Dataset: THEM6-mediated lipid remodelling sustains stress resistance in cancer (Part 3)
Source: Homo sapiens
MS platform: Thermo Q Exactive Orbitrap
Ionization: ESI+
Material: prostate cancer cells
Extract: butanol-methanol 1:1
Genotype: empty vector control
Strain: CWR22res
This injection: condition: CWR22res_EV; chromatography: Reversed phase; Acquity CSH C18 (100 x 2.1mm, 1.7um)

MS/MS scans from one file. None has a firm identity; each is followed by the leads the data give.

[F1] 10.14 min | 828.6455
ion 184.0726: 100 = C5H15NO4P+
ion 201.1281: 7
ion 280.6994: 7
ion 414.2810: 10
ion 532.0257: 9
ion 598.2374: 10
ion 649.6990: 8
ion 812.4040: 9
Call: Best ion formula, uncertain: C47H91NO8P+. Likely class: Glycerophospholipids. Confidence 0.80.

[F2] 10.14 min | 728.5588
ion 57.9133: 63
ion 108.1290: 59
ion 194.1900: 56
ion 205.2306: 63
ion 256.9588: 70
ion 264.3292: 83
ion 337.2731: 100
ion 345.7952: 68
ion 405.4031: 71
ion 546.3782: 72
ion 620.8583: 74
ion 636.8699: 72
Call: Best ion formula, uncertain: C41H79NO7P+. Some main peaks are unassigned, so the spectrum may be mixed.

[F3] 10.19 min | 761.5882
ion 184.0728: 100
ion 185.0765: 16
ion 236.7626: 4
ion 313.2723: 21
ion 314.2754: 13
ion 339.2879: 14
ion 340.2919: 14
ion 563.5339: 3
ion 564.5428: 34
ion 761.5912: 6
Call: Probably PC 34:1, C42H82NO8P, as [M+H]+. What was isolated is the M+1 isotope of that ion. Confidence 0.86.

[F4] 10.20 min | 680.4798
ion 495.2621: 11 = C30H40O4P+
ion 551.3272: 56 = C34H48O4P+
ion 607.3896: 100 = C38H56O4P+
ion 663.4480: 79
Call: Likely Tris(2,4-di-tert-butylphenyl)phosphate, CC(C)(C)c1ccc(OP(=O)(Oc2ccc(C(C)(C)C)cc2C(C)(C)C)Oc2ccc(C(C)(C)C)cc2C(C)(C)C)c(C(C)(C)C)c1 (C42H63O4P, [M+NH4]+). Likely class: Organic phosphoric acids and derivatives. Confidence 0.72.
Structure candidates for C42H63O4P [M+NH4]+, most likely first: Tris(2,4-di-tert-butylphenyl)phosphate, CC(C)(C)c1ccc(OP(=O)(Oc2ccc(C(C)(C)C)cc2C(C)(C)C)Oc2ccc(C(C)(C)C)cc2C(C)(C)C)c(C(C)(C)C)c1: 0.72; tris(3,5-ditert-butylphenyl) phosphate, CC(C)(C)c1cc(OP(=O)(Oc2cc(C(C)(C)C)cc(C(C)(C)C)c2)Oc2cc(C(C)(C)C)cc(C(C)(C)C)c2)cc(C(C)(C)C)c1: 0.04; something else: 0.24

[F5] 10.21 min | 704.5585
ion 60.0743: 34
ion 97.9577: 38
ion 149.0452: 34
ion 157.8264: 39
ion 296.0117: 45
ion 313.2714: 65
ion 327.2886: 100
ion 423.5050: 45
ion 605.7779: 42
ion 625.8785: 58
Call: Best ion formula, uncertain: C39H79NO7P+.

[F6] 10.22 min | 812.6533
ion 184.0728: 100 = C5H15NO4P+
ion 343.2119: 9
ion 614.5795: 18
ion 632.5786: 9
Call: Best ion formula, uncertain: C47H91NO7P+.

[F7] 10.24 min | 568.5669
ion 60.0444: 10 = C2H6NO+
ion 86.8782: 12
ion 197.9392: 13
ion 284.2941: 39 = C18H38NO+
ion 493.5999: 13
ion 550.5532: 100 = C36H72NO2+
ion 557.6440: 14
ion 568.5671: 19 = precursor
Call: Likely formula C36H73NO3 ([M+H]+, ion C36H74NO3+). Likely class: Sphingolipids. Confidence 0.72.

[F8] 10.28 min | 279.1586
ion 57.0700: 24 = C4H9+
ion 149.0228: 100 = C8H5O3+
ion 167.0335: 3
ion 205.0869: 2
ion 223.0958: 1
Call: Tentatively Dibutyl phthalate, CCCCOC(=O)c1ccccc1C(=O)OCCCC or a related isomer (C16H22O4, [M+H]+). Likely class: Benzene and substituted derivatives. Confidence 0.55.
Structure candidates for C16H22O4 [M+H]+, most likely first: Dibutyl phthalate, CCCCOC(=O)c1ccccc1C(=O)OCCCC: 0.55; Diisobutyl phthalate, CC(C)COC(=O)c1ccccc1C(=O)OCC(C)C: 0.11; something else: 0.34
